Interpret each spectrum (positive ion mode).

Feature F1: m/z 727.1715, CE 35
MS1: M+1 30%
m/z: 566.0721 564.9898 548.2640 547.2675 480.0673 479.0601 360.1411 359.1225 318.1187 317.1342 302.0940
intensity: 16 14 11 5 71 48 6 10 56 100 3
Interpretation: The ion is C31H35O20+. A better scan would help confirm this. Elutes at 2345 s.

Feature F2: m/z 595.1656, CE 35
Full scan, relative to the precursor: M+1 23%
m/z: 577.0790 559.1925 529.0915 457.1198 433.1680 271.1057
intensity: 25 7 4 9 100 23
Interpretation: Best ion formula, uncertain: C27H31O15+. A better scan would help confirm this. Elutes at 2345 s.

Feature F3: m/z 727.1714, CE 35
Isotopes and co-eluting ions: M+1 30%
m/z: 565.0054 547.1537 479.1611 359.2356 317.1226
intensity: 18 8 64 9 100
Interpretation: C31H35O20+; most likely C31H34O20 as [M+H]+. No structure assigned. A better scan would help confirm this. Estimated probability 0.90. Elutes at 2340 s.
Fragment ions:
317.1226 = C14H21O8+
Chance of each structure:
COc1cc(-c2oc3cc(OC4OC(CO)C(O)C(O)C4O)cc(O)c3c(=O)c2OC2OC(COC(=O)CC(=O)O)C(O)C(O)C2O)ccc1O as [M+H]+ (in silico), p=8%
COc1cc(-c2[o+]c3cc(O)cc(OC4OC(COC(=O)CC(=O)O)C(O)C(O)C4O)c3cc2OC2OC(CO)C(O)C(O)C2O)cc(O)c1O as [M]+, p=4%
none of these, p=88%

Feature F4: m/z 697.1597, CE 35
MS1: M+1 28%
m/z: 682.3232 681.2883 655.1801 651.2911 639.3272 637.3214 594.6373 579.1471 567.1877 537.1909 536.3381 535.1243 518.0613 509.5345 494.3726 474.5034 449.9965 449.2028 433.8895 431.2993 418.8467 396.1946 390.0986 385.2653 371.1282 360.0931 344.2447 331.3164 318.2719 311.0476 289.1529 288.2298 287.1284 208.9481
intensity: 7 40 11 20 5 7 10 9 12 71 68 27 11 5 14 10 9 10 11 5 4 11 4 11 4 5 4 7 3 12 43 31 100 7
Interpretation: The ion is C30H33O19+. A better scan would help confirm this. Much of the strong signal is not assigned to this ion. Elutes at 2366 s.

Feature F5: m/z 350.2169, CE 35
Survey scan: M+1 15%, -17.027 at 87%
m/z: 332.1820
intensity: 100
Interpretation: Candidate ion formulas, none certain: C16H32NO7+, score 0.70. Elutes at 2352 s.

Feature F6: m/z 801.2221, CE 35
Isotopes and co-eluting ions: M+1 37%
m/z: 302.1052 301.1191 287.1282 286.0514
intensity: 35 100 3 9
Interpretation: The ion is C38H41O19+. A better scan would help confirm this. Much of the strong signal is not assigned to this ion. Elutes at 2339 s.

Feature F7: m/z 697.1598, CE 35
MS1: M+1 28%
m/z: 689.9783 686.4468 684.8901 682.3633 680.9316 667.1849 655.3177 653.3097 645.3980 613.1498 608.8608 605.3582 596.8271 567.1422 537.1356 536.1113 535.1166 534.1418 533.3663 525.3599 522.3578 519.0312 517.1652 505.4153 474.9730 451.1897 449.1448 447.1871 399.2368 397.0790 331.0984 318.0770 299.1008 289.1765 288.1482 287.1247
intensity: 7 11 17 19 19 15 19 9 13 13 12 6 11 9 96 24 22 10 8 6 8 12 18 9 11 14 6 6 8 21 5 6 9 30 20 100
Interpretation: The ion is C30H33O19+. A better scan would help confirm this. Much of the strong signal is not assigned to this ion. Elutes at 2364 s.

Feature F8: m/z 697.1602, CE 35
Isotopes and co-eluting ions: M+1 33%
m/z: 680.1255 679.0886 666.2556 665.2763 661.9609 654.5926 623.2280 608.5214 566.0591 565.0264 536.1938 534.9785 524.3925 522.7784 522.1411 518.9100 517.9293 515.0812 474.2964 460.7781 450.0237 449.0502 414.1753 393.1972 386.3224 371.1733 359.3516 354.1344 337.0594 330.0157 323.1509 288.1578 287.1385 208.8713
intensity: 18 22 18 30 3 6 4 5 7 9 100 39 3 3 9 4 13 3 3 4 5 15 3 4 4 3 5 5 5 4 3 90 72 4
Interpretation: The ion is C30H33O19+. A better scan would help confirm this. Much of the strong signal is not assigned to this ion. Elutes at 2360 s.

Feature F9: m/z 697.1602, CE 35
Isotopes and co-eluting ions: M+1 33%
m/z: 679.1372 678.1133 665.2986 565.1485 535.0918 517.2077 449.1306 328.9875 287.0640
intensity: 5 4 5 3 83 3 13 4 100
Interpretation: The ion is C30H33O19+. A better scan would help confirm this. Much of the strong signal is not assigned to this ion. Elutes at 2359 s.

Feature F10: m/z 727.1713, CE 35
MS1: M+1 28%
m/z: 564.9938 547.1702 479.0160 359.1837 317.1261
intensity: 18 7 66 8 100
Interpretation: The ion is C31H35O20+. A better scan would help confirm this. Elutes at 2339 s.

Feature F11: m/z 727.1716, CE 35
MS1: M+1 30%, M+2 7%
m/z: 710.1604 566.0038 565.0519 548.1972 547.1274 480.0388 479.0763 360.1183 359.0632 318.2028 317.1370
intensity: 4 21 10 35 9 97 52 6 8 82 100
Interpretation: C31H35O20+; most likely C31H34O20 as [M+H]+. No structure assigned. A better scan would help confirm this. Estimated probability 0.91. Elutes at 2347 s.
Fragment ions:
317.1370 = C18H21O5+
480.0388 = C16H16O17+•
547.1274 = C22H27O16+
Chance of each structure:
COc1cc(-c2oc3cc(OC4OC(CO)C(O)C(O)C4O)cc(O)c3c(=O)c2OC2OC(COC(=O)CC(=O)O)C(O)C(O)C2O)ccc1O as [M+H]+ (in silico), p=8%
COc1cc(-c2[o+]c3cc(O)cc(OC4OC(COC(=O)CC(=O)O)C(O)C(O)C4O)c3cc2OC2OC(CO)C(O)C(O)C2O)cc(O)c1O as [M]+, p=4%
none of these, p=88%

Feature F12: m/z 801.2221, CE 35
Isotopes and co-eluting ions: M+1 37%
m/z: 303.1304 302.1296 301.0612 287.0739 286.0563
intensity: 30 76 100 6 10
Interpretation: The ion is C38H41O19+. A better scan would help confirm this. Elutes at 2339 s.

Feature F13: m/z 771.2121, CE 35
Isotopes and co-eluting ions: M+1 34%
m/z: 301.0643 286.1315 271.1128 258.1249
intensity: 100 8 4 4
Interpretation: Best ion formula, uncertain: C37H39O18+. Estimated probability 0.55. Elutes at 2351 s.

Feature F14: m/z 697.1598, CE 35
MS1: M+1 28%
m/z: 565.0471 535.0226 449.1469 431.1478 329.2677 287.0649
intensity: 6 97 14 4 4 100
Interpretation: The ion is C30H33O19+. A better scan would help confirm this. Elutes at 2364 s.

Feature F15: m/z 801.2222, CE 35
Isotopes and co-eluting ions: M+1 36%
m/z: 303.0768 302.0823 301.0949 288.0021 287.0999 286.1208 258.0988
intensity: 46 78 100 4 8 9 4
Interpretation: The ion is C38H41O19+. A better scan would help confirm this. Much of the strong signal is not assigned to this ion. Elutes at 2341 s.

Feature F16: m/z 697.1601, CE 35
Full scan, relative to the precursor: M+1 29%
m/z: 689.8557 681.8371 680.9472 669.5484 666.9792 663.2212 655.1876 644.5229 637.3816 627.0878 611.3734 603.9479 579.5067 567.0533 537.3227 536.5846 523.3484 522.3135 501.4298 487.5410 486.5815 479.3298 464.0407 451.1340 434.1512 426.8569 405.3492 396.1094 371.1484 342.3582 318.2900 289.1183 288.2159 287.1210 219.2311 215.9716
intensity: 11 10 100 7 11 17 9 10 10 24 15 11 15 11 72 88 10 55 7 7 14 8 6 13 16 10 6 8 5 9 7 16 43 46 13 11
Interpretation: The ion is C30H33O19+. A better scan would help confirm this. Much of the strong signal is not assigned to this ion. Elutes at 2362 s.

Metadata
Listed for the study as a whole: Petroselinum crispum, blank sample
Acquired on: LTQ-FT (Thermo Fisher Scientific)
This injection: tissue: shoot; treatment: greenhouse grown, 34S labeled; cultivar: Paramount; organism: Petroselinum crispum
Title: LC-MS analysis of parsley
Accession: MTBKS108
